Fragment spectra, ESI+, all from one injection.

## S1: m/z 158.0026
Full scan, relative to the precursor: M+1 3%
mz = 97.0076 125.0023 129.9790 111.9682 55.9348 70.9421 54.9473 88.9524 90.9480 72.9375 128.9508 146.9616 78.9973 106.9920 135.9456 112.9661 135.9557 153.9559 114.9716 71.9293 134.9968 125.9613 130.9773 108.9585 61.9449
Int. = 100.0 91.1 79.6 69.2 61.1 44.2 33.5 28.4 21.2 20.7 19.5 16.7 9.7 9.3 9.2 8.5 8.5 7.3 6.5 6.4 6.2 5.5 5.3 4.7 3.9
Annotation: Reads as inorganic or metal-containing ion. RT 4.8 min. CE 40.

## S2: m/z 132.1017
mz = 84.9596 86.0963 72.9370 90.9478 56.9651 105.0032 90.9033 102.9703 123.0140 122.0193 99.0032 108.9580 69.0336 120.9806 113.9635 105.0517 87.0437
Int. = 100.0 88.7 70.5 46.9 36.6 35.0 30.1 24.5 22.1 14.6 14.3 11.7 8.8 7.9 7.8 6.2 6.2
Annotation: Ion C6H14NO2+, likely [M+H]+ of C6H13NO2; structure open. Some main peaks are unassigned, so the spectrum may be mixed. The spectrum may be mixed. RT 4.8 min. CE 40.

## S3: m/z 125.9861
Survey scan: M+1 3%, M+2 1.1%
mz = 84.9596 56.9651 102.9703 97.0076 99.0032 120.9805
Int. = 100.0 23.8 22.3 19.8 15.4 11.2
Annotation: Reads as inorganic or metal-containing ion. RT 4.8 min. CE 40.

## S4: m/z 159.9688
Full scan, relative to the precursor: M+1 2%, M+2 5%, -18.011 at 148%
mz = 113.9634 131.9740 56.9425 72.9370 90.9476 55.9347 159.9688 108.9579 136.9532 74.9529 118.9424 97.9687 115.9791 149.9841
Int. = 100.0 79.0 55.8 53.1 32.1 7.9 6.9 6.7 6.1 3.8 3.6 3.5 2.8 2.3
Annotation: Reads as inorganic or metal-containing ion. RT 4.8 min. CE 40.

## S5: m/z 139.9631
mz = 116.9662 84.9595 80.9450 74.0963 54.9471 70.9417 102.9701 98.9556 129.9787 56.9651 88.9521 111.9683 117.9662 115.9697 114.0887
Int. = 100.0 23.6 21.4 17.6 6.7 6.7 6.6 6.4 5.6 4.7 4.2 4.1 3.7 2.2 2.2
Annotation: Reads as inorganic or metal-containing ion. The spectrum may be mixed. RT 4.8 min. CE 40.

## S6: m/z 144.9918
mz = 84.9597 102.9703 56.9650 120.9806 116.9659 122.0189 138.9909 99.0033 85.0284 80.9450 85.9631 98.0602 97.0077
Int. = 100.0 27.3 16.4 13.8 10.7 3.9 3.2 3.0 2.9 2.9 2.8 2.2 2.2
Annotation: Reads as inorganic or metal-containing ion. The spectrum may be mixed. RT 4.8 min. CE 40.

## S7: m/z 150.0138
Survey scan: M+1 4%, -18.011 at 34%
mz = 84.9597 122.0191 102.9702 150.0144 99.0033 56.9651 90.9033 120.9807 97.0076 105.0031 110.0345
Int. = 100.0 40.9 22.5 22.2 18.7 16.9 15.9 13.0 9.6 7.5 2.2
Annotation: Reads as inorganic or metal-containing ion. RT 4.8 min. CE 40.

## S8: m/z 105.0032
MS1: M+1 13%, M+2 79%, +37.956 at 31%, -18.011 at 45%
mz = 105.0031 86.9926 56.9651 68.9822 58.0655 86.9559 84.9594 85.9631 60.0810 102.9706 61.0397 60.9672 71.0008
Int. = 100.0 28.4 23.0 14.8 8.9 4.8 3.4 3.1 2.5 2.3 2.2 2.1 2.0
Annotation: Mass differences fit H2O to 86.9926, 2 H2O to 68.9822. RT 4.8 min. CE 40.

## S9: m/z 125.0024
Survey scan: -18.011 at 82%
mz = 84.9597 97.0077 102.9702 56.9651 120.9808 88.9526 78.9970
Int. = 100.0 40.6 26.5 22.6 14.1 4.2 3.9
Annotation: Reads as inorganic or metal-containing ion. RT 4.8 min. CE 40.

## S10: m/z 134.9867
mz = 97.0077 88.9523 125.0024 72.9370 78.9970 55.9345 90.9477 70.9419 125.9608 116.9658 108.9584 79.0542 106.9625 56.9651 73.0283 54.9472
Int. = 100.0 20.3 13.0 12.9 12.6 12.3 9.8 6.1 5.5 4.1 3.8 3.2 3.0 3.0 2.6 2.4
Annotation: Reads as inorganic or metal-containing ion. RT 4.8 min. CE 40.

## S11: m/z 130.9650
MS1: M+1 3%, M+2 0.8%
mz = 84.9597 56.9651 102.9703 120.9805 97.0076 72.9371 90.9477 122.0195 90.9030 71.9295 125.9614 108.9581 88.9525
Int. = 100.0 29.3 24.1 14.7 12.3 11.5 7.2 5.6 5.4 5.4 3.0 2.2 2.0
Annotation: Reads as inorganic or metal-containing ion. RT 4.8 min. CE 40.

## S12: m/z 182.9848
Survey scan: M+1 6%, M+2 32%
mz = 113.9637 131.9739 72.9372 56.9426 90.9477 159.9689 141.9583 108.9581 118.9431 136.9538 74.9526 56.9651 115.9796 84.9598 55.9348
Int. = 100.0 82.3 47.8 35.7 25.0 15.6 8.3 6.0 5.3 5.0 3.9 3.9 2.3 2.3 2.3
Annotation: Reads as inorganic or metal-containing ion. RT 4.8 min. CE 40.

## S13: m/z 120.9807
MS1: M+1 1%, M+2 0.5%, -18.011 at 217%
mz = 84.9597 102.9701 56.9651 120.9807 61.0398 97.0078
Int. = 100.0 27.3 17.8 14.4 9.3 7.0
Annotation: Reads as inorganic or metal-containing ion. RT 4.8 min. CE 40.

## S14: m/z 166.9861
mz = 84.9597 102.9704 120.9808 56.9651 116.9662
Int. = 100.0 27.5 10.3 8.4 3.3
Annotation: Reads as inorganic or metal-containing ion. The spectrum may be mixed. RT 4.8 min. CE 40.

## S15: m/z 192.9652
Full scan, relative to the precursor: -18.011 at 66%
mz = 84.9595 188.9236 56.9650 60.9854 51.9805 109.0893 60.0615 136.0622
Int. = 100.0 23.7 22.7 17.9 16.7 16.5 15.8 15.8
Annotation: Likely calcium adduct ion: CaC3H5O7+. This scan alone may not settle the call. RT 4.8 min. CE 40.

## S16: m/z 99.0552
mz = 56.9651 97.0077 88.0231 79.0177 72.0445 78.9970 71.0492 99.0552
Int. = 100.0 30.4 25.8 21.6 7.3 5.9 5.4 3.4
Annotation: Ion formula probably C4H7N2O+. This spectrum alone may not be enough to confirm it. Some main peaks are unassigned, so the spectrum may be mixed. The spectrum may be mixed. RT 4.8 min. CE 40.

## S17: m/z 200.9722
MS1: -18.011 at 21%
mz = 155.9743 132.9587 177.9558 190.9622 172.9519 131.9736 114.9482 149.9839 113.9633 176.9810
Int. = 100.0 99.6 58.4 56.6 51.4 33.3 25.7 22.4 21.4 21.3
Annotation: Reads as inorganic or metal-containing ion. RT 4.8 min. CE 40.

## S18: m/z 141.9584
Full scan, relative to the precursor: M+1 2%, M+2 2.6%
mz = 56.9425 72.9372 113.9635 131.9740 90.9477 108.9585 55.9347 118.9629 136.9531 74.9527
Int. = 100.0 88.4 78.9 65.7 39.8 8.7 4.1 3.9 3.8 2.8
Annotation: Reads as inorganic or metal-containing ion. RT 4.9 min. CE 40.

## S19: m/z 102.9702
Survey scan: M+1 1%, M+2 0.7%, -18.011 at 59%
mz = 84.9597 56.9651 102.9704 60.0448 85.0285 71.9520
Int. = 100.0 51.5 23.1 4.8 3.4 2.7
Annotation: Mass differences fit H2O to 84.9597, CH2O2 to 56.9651. RT 4.9 min. CE 40.

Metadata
Organism: Canis lupus familiaris
Mass spectrometer: Thermo Q Exactive Orbitrap
Material: serum
Sample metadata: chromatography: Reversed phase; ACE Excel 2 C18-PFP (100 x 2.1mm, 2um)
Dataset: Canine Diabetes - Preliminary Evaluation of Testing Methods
